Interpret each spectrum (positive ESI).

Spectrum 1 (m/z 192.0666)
55.0544 6 C4H7+
65.0385 7 C5H5+
72.0811 31
73.0846 5
81.0333 8 C5H5O+
89.0378 4
91.0543 29 C7H7+
94.0650 4 C6H8N+
116.0499 7 C8H6N+
117.0572 12
118.0659 11 C8H8N+
119.0492 10 C8H7O+
122.0604 5 C7H8NO+
138.0682 4
144.1032 5
146.0604 100 C9H8NO+
147.0638 12
[M+H]+ of C10H9NO3; best candidate, uncertain: 5-hydroxyindole-3-acetic acid, O=C(O)Cc1c[nH]c2ccc(O)cc12. Likely class: Indoles and derivatives. Elutes at 3.7 min.
Candidates for C10H9NO3 [M+H]+, with the chance of each: 5-hydroxyindole-3-acetic acid, O=C(O)Cc1c[nH]c2ccc(O)cc12 0.60; other 0.40

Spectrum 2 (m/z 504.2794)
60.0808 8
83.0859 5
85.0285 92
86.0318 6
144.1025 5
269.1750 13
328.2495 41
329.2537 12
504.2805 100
Losses from the precursor: C6H8O6 to 328.2495. Low-mass fragments fit 60.0808 C3H10N+. Formula candidates: C28H42NO5S+, score 0.16; C31H38NO5+, score 0.09. Elutes at 12.2 min.

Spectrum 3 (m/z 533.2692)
62.0598 6
199.0220 4
217.0311 5
357.2393 28 C21H34NaO3+
358.2458 6
358.2954 6
491.2635 7 C25H40NaO8+
533.2713 100 C27H42NaO9+ precursor
C27H42NaO9+; most likely C27H42O9 as [M+Na]+. No structure assigned. Likely class: Steroids and steroid derivatives. Elutes at 11.4 min.
Candidates for C27H42O9 [M+Na]+, with the chance of each: 17alpha-hydroxypregnanolone glucuronide, CC(=O)C1(O)CCC2C3CCC4CC(OC5OC(C(=O)O)C(O)C(O)C5O)CCC4(C)C3CCC21C 0.08; CC12CCC(O)CC1CCC1C2CCC2(C)C(C(=O)COC3OC(C(=O)O)C(O)C(O)C3O)CCC12 0.06; other 0.86

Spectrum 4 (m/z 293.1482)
81.0692 6
91.0548 5 C7H7+
114.0658 11
123.0527 8 C4H8N2NaO+
151.0476 9 C5H8N2NaO2+
152.0320 11 C5H7NNaO3+
169.0585 21 C5H10N2NaO3+
276.1215 12 C13H19NNaO4+
293.1473 100 C13H22N2NaO4+ precursor
A weak lead: FA 8:1 amide of glutamine, C13H22N2O4, [M+Na]+. Elutes at 8.0 min.

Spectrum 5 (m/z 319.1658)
60.0807 13 C3H10N+
85.0283 84 C4H5O2+
86.0322 3
130.0652 100 C9H8N+
131.0687 11
144.1030 4 C7H14NO2+
176.0713 17 C10H10NO2+
260.0916 6 C14H14NO4+
319.1645 44 C17H23N2O4+ precursor
[M+H]+ of C17H22N2O4; best candidate, uncertain: C[N+](C)(C)CC(CC(=O)[O-])OC(=O)Cc1c[nH]c2ccccc12. Elutes at 7.2 min.
Candidates for C17H22N2O4 [M+H]+, with the chance of each: C[N+](C)(C)CC(CC(=O)[O-])OC(=O)Cc1c[nH]c2ccccc12 0.53; C[N+](C)(C)CC(CC(=O)[O-])OC(=O)Cn1ccc2ccccc21 (in silico) 0.03; other 0.44

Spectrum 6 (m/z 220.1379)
55.0179 7 C3H3O+
55.0543 100 C4H7+
61.0106 46 C2H5S+
67.0543 7 C5H7+
69.0338 6 C4H5O+
69.0701 7 C5H9+
79.0543 7 C6H7+
81.0700 14 C6H9+
83.0858 44 C6H11+
91.0544 4 C7H7+
97.1013 92 C7H13+
98.1047 9
107.0860 12 C8H11+
115.0572 5 C6H11S+
125.0967 80 C8H13O+
126.0998 7
143.1073 12 C8H15O2+
203.1099 6 C10H19O2S+
Tentative composition C10H22NO2S+. This scan alone may not settle the call. Elutes at 10.0 min.

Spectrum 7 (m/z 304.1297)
84.0445 11 C4H6NO+
85.0280 4
129.0658 4 C5H9N2O2+
130.0506 14 C5H8NO3+
130.0654 100 C9H8N+ indolylmethyl (quinolinium)
131.0690 12
147.0770 10 C5H11N2O3+
158.0604 3
Likely indol-3-ylacetylglutamine, NC(=O)CCC(NC(=O)Cc1c[nH]c2ccccc12)C(=O)O (C15H17N3O4, [M+H]+). Likely class: Carboxylic acids and derivatives. Elutes at 5.1 min.
Candidates for C15H17N3O4 [M+H]+, with the chance of each: indol-3-ylacetylglutamine, NC(=O)CCC(NC(=O)Cc1c[nH]c2ccccc12)C(=O)O 0.72; other 0.28

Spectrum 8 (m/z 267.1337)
84.0813 15 C5H10N+
134.0967 100 C9H12N+
135.1002 12
161.1078 12 C10H13N2+
162.0917 26 C10H12NO+
191.0712 9 C11H11O3+
197.0810 5 C10H13O4+
197.1286 17 C10H17N2O2+
239.1409 5 C12H19N2O3+
C13H19N2O4+; most likely C13H18N2O4 as [M+H]+. No structure assigned. Likely class: Carboxylic acids and derivatives. Elutes at 7.2 min.
Candidates for C13H18N2O4 [M+H]+, with the chance of each: CC(=O)NC(CCCCn1cccc1C=O)C(=O)O (in silico) 0.19; other 0.81

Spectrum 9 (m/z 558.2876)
141.0186 26 C6H5O4+
147.1171 7 C11H15+
149.1327 18 C11H17+
159.0303 8 C6H7O5+
243.1764 6 C17H23O+
269.1899 8 C19H25O+
271.2057 18 C19H27O+
311.2014 10
313.2159 10 C21H29O2+
329.2111 34 C21H29O3+
330.2151 8
331.2268 34 C21H31O3+
347.2220 100 C21H31O4+
348.2262 20
349.2355 14 C21H33O4+
365.2326 59 C21H33O5+
366.2360 13
473.2289 7
C27H44NO11+; most likely C27H40O11 as [M+NH4]+. No structure assigned. Likely class: Steroids and steroid derivatives. This scan alone may not settle the call. Elutes at 10.1 min.
Candidates for C27H40O11 [M+NH4]+, with the chance of each: CC12CCC(OC3OC(C(=O)O)C(O)C(O)C3O)CC1CCC1C2C(=O)CC2(C)C1CCC2(O)C(=O)CO 0.31; CC12CCC(O)CC1CCC1C2C(=O)CC2(C)C1CCC2(O)C(=O)COC1OC(C(=O)O)C(O)C(O)C1O 0.12; Tetrahydroaldosterone-3-glucuronide, CC12CCC(OC3OC(C(=O)O)C(O)C(O)C3O)CC1CCC1C2C2CC3(C(O)O2)C(C(=O)CO)CCC13 0.06; other 0.51

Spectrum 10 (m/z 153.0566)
51.0227 5 C4H3+
56.9647 11
77.0389 11 C6H5+
91.0536 11 C7H7+
95.0483 6 C6H7O+
105.0445 17
107.0495 100 C7H7O+
C8H9O3+; most likely C8H8O3 as [M+H]+. No structure assigned. Elutes at 4.0 min.

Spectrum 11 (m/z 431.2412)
81.0699 9 C6H9+
91.0543 7 C7H7+
93.0699 8 C7H9+
95.0855 13 C7H11+
105.0702 12 C8H9+
107.0859 10 C8H11+
109.1020 6 C8H13+
119.0854 8 C9H11+
121.1018 7 C9H13+
133.1012 10 C10H13+
145.1018 18 C11H13+
147.1171 31 C11H15+
159.1176 17 C12H15+
161.1330 26 C12H17+
173.1332 11 C13H17+
255.2107 55 C19H27+
256.2138 11
431.2422 100 C25H35O6+ precursor
Likely Androsterone glucuronide, CC12CCC3C(CCC4CC(OC5OC(C(=O)O)C(O)C(O)C5O)CCC43C)C1CCC2=O or a close isomer (C25H38O8, [M+H-2H2O]+). Likely class: Steroids and steroid derivatives. Elutes at 11.9 min.
Candidates for C25H38O8 [M+H-2H2O]+, with the chance of each: Androsterone glucuronide, CC12CCC3C(CCC4CC(OC5OC(C(=O)O)C(O)C(O)C5O)CCC43C)C1CCC2=O 0.81; 5alpha-dihydrotestosterone 17-O-(beta-glucuronate), CC12CCC(=O)CC1CCC1C2CCC2(C)C(OC3OC(C(=O)O)C(O)C(O)C3O)CCC12 0.06; other 0.13

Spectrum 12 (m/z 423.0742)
103.0541 6 C8H7+
123.0445 100 C7H7O2+
124.0477 8
129.0704 10 C10H9+
131.0497 17 C9H7O+
135.0445 83 C8H7O2+
136.0479 6
143.0497 6 C10H7O+
151.0392 11 C8H7O3+
157.0648 11 C11H9O+
161.0599 16 C10H9O2+
173.0602 15 C11H9O2+
185.0600 13 C12H9O2+
187.0761 20 C12H11O2+
203.0009 57 C7H7O5S+
295.0971 7
375.0523 14 C18H15O7S+
405.0643 19 C19H17O8S+
Tentative composition C19H19O9S+. Another ion of the same compound would help confirm this. Elutes at 10.5 min.

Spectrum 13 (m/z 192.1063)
55.0174 3
55.0539 15 C4H7+
56.9645 5
61.0108 29 C2H5S+
69.0701 100 C5H9+
70.0731 7
73.0645 23 C4H9O+
77.0390 4 C6H5+
79.0541 3
86.0969 4 C5H12N+
87.0271 7 C4H7S+
97.0648 26 C6H9O+
105.0346 5
105.0454 4
115.0756 21 C6H11O2+
133.1019 4
175.0802 7 C8H15O2S+
The ion is C8H18NO2S+. This scan alone may not settle the call. Elutes at 5.2 min.

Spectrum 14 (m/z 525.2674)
141.0185 7 C6H5O4+
147.1169 10 C11H15+
149.1335 9 C11H17+
225.1640 8 C17H21+
243.1743 9 C17H23O+
253.1942 7 C19H25+
255.2101 14 C19H27+
271.2044 7 C19H27O+
299.2000 8 C20H27O2+
311.1993 12 C21H27O2+
317.2102 13 C20H29O3+
329.2100 41 C21H29O3+
330.2135 7
331.2263 19 C21H31O3+
347.2211 100 C21H31O4+
348.2250 30
349.2320 8
351.2538 8 C21H35O4+
C27H41O10+; most likely C27H40O10 as [M+H]+. No structure assigned. Elutes at 10.2 min.

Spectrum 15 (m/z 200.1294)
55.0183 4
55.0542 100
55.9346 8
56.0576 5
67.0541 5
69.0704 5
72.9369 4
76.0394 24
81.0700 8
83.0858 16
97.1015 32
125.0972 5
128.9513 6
Formula candidates: C10H18NO3+, score 0.55. Under C10H18NO3+: fragment formulas: 125.0972 C8H13O+, 97.1015 C7H13+, 83.0858 C6H11+, 81.0700 C6H9+, 76.0394 C2H6NO2+, 69.0704 C5H9+, 67.0541 C5H7+, 55.0542 C4H7+. Elutes at 9.1 min.

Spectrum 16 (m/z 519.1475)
85.0286 9 C4H5O2+
113.0237 9 C5H5O3+
123.0443 86 C7H7O2+
135.0445 100 C8H7O2+
143.0495 15 C10H7O+
149.0603 13 C9H9O2+
161.0602 85 C10H9O2+
173.0601 68 C11H9O2+
175.0754 11 C11H11O2+
185.0600 17 C12H9O2+
187.0755 10 C12H11O2+
191.0706 19 C11H11O3+
203.0708 18 C12H11O3+
221.0810 27 C12H13O4+
233.0812 19 C13H13O4+
295.0971 12 C18H15O4+
307.0967 10 C19H15O4+
325.1072 33 C19H17O5+
Tentatively O=C(O)C1OC(Oc2ccc(C3OCC4C(c5ccc6c(c5)OCO6)OCC34)cc2O)C(O)C(O)C1O or a related isomer (C25H26O12, [M+H]+). Elutes at 10.4 min.
Candidates for C25H26O12 [M+H]+, with the chance of each: O=C(O)C1OC(Oc2ccc(C3OCC4C(c5ccc6c(c5)OCO6)OCC34)cc2O)C(O)C(O)C1O 0.36; O=C(O)C1OC(Oc2cc(C3OCC4C(c5ccc6c(c5)OCO6)OCC34)ccc2O)C(O)C(O)C1O 0.08; other 0.56

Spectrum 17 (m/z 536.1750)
85.0286 15 C4H5O2+
113.0238 18 C5H5O3+
123.0446 84 C7H7O2+
135.0446 100 C8H7O2+
141.0192 15 C6H5O4+
159.0297 21 C6H7O5+
161.0604 84 C10H9O2+
173.0606 55 C11H9O2+
175.0756 12 C11H11O2+
185.0601 11 C12H9O2+
187.0762 10 C12H11O2+
191.0712 40 C11H11O3+
203.0711 24 C12H11O3+
221.0815 61 C12H13O4+
233.0816 37 C13H13O4+
295.0970 10 C18H15O4+
325.1071 43 C19H17O5+
326.1103 9
Tentatively O=C(O)C1OC(Oc2ccc(C3OCC4C(c5ccc6c(c5)OCO6)OCC34)cc2O)C(O)C(O)C1O or a related isomer (C25H26O12, [M+NH4]+). Likely class: Lignan glycosides. Elutes at 10.4 min.
Candidates for C25H26O12 [M+NH4]+, with the chance of each: O=C(O)C1OC(Oc2ccc(C3OCC4C(c5ccc6c(c5)OCO6)OCC34)cc2O)C(O)C(O)C1O 0.39; O=C(O)C1OC(Oc2cc(C3OCC4C(c5ccc6c(c5)OCO6)OCC34)ccc2O)C(O)C(O)C1O 0.24; other 0.37

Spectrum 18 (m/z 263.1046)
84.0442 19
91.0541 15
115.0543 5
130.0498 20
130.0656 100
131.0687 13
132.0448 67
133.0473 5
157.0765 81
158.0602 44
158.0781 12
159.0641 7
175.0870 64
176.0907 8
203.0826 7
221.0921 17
Losses from the precursor: C2H2O to 221.0921. Formula candidates: C13H15N2O4+, score 0.82. The first would be C13H14N2O4 as [M+H]+. Under C13H15N2O4+: peaks explained: 221.0921 C11H13N2O3+, 203.0826 C11H11N2O2+, 175.0870 C10H11N2O+, 158.0602 C10H8NO+, 157.0765 C10H9N2+, 132.0448 C8H6NO+, 130.0656 C9H8N+, 130.0498 C5H8NO3+, 115.0543 C9H7+, 91.0541 C7H7+, 84.0442 C4H6NO+. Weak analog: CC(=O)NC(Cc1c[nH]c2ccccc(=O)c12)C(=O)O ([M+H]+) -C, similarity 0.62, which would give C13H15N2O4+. Elutes at 4.5 min.

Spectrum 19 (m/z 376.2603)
57.0698 38 C4H9+
58.0736 3
125.0710 4 C6H9N2O+
126.0557 3 C6H8NO2+
208.1434 3 C11H18N3O+
209.1285 7 C11H17N2O2+
275.1748 4 C16H23N2O2+
292.2025 6 C16H26N3O2+
302.1853 3 C17H24N3O2+
376.2595 100 C21H34N3O3+ precursor
Likely CC(C)(C)C(=O)Nc1cc(NC(=O)C(C)(C)C)cc(NC(=O)C(C)(C)C)c1 (C21H33N3O3, [M+H]+). Likely class: Benzene and substituted derivatives. Elutes at 13.1 min.
Candidates for C21H33N3O3 [M+H]+, with the chance of each: CC(C)(C)C(=O)Nc1cc(NC(=O)C(C)(C)C)cc(NC(=O)C(C)(C)C)c1 0.73; other 0.27

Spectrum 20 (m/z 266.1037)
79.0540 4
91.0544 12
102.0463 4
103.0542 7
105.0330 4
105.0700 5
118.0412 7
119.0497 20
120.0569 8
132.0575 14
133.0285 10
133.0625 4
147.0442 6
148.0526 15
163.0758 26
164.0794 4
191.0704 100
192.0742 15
Losses from the precursor: C2H5NO2 to 191.0704. Formula candidates: C13H16NO5+, score 0.72. The first would be C13H15NO5 as [M+H]+. Under C13H16NO5+: fragment formulas: 191.0704 C11H11O3+, 163.0758 C10H11O2+, 147.0442 C9H7O2+, 133.0285 C8H5O2+, 119.0497 C8H7O+, 105.0700 C8H9+, 105.0330 C7H5O+, 103.0542 C8H7+, 91.0544 C7H7+, 79.0540 C6H7+. Elutes at 7.0 min.

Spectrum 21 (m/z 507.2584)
121.1014 11 C9H13+
133.1021 22 C10H13+
135.1170 16 C10H15+
145.1014 13 C11H13+
147.1166 15 C11H15+
149.1324 12 C11H17+
159.1169 11 C12H15+
253.1958 13 C19H25+
277.1945 11 C21H25+
283.2050 13 C20H27O+
295.2063 48 C21H27O+
313.2159 100 C21H29O2+
314.2181 23
331.2264 82 C21H31O3+
332.2289 15
459.2387 22 C26H35O7+
471.2367 24 C27H35O7+
489.2484 23 C27H37O8+
Tentative composition C27H39O9+. Another ion of the same compound would help confirm this. Elutes at 9.7 min.

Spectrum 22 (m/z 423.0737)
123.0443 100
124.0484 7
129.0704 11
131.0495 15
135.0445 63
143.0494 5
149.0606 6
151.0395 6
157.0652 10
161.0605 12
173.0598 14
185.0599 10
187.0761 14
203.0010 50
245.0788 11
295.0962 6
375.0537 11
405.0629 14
Losses from the precursor: H2O to 405.0629. Formula candidates: C14H19N2O11S+, score 0.27. Elutes at 10.5 min.

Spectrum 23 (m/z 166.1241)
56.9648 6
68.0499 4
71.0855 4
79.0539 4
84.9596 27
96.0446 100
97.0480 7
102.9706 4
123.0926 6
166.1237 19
Low-mass fragments fit 123.0926 C7H11N2+. Formula candidates: C10H16NO+, score 0.15. Elutes at 4.8 min.

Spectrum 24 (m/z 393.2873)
57.0699 16 C4H9+
209.1287 6 C11H17N2O2+
218.1287 5 C12H16N3O+
275.1754 4 C16H23N2O2+
292.2022 12 C16H26N3O2+
293.1870 5 C16H25N2O3+
302.1856 7
376.2591 100 C21H34N3O3+
377.2618 21
378.2651 4
[M+NH4]+ of C21H33N3O3; best candidate, uncertain: CC(C)(C)C(=O)Nc1cc(NC(=O)C(C)(C)C)cc(NC(=O)C(C)(C)C)c1. Likely class: Benzene and substituted derivatives. Elutes at 13.1 min.
Candidates for C21H33N3O3 [M+NH4]+, with the chance of each: CC(C)(C)C(=O)Nc1cc(NC(=O)C(C)(C)C)cc(NC(=O)C(C)(C)C)c1 0.66; N-[3,5-bis(2-methylbutanoylamino)phenyl]-2-methylbutanamide, CCC(C)C(=O)Nc1cc(NC(=O)C(C)CC)cc(NC(=O)C(C)CC)c1 0.05; other 0.29

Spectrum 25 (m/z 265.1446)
67.0540 7 C5H7+
95.0856 17 C7H11+
108.0575 5
123.0812 19 C8H11O+
151.0761 100 C9H11O2+
152.0792 9
[M+H]+ of C15H20O4; best candidate, uncertain: Gamma-CEHC, Cc1c(O)cc2c(c1C)OC(C)(CCC(=O)O)CC2. Likely class: Benzopyrans. Elutes at 9.3 min.
Candidates for C15H20O4 [M+H]+, with the chance of each: Gamma-CEHC, Cc1c(O)cc2c(c1C)OC(C)(CCC(=O)O)CC2 0.59; Cc1cc2c(c(C)c1O)CC(CC(=O)O)C(C)(C)O2 0.05; Cc1cc2c(c(C)c1O)CCC(C)(CCC(=O)O)O2 0.04; Cc1cc(O)c(C)c2c1OC(C)(CCC(=O)O)CC2 0.03; other 0.29

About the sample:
Sample origin: Homo sapiens
Acquired on: impact II
Sample metadata: method: reversed-phase, positive mode; material: urine; dose: High concentration
Study: MetaboLights MTBLS1572 - GNPS Comparison of Full-Scan, Data-Dependent, and Data-Independent Acquisition Modes in Liquid Chromatography-Mass Spectrometry Based Untargeted Metabolomics.
MassIVE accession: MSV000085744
